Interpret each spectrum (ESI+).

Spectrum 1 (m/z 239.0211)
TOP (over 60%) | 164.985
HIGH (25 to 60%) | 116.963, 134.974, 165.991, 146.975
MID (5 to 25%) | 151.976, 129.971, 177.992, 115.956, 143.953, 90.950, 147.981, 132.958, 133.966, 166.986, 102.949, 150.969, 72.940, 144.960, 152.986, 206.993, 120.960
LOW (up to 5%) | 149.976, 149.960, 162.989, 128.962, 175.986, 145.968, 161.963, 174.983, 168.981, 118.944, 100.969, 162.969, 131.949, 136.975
Reads as inorganic or metal-containing ion. Retention time: 812 s.

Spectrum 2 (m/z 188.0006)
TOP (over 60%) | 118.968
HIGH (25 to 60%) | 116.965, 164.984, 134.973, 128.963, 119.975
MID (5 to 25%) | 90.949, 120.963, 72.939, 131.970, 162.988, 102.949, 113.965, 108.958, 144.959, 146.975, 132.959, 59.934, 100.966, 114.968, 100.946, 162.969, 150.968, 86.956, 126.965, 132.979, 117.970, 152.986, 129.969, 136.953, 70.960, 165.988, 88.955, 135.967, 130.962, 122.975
Reads as inorganic or metal-containing ion. Retention time: 796 s.

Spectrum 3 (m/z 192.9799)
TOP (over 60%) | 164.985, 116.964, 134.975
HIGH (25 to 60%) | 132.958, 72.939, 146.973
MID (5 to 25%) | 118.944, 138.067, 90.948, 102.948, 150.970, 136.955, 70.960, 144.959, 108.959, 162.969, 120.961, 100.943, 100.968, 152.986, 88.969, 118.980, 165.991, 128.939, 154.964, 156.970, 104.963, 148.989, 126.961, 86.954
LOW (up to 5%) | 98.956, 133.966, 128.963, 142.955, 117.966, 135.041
Reads as inorganic or metal-containing ion. Retention time: 823 s.

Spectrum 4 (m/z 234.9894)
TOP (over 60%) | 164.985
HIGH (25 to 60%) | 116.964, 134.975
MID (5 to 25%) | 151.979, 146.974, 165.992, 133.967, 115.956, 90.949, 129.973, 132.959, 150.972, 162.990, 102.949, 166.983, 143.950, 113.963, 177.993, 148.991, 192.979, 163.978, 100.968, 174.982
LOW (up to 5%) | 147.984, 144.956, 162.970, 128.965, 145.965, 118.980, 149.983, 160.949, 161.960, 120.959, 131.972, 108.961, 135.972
Reads as inorganic or metal-containing ion. Retention time: 813 s.

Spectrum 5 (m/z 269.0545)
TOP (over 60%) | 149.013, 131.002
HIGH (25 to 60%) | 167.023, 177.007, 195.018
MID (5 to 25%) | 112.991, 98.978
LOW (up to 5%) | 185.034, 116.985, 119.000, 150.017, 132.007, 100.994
Reads as metal adduct ion. Retention time: 800 s.

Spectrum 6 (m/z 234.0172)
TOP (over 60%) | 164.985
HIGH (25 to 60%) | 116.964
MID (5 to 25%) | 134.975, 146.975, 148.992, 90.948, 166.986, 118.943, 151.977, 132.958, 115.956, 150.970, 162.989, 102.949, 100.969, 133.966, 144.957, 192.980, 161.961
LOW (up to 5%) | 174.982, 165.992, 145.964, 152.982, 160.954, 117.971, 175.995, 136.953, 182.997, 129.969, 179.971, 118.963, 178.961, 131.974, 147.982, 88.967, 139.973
Reads as inorganic or metal-containing ion. Retention time: 811 s.

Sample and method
Source given for the study: food metagenome
Mass spectrometer: maXis
Sample: method: C18 reverse phase UHPLC, ESI positive, Bruker maXis impact HD; setting: liquid; extract: ethanol-water (9:1); food category: reference material_animalfeedorsupplement
Study: GFOP - Food - Beverage - Data set 1
Accession: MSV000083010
